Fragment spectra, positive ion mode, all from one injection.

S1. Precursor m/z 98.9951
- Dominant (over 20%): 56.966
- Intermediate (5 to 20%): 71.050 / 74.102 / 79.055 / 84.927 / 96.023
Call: Likely inorganic or metal-containing ion. A better scan would help confirm this. Estimated probability 0.78. tR 339 s.

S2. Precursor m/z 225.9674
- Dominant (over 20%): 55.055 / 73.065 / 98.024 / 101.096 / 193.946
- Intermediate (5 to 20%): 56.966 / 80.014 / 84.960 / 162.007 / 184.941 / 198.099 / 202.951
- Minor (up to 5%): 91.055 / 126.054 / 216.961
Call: Likely inorganic or metal-containing ion. A better scan would help confirm this. Estimated probability 0.78. tR 341 s.

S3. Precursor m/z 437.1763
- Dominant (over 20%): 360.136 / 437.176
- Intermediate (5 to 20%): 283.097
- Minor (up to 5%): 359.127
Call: Formula candidates: C29H25O4+ (76% of fragment height). tR 341 s.

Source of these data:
MS platform: Q Exactive Plus
This injection: setting: city: Blue Springs; extract: methanol/dichloromethane/ethyl acetate/acetonitrile 1:1:1:1; state: MO; material: backyard soil; method: C18 reverse phase, positive mode, Q Exactive Plus
Project: Universtiy of Oklahoma USA soils 2019
Keywords: soil, citizen science
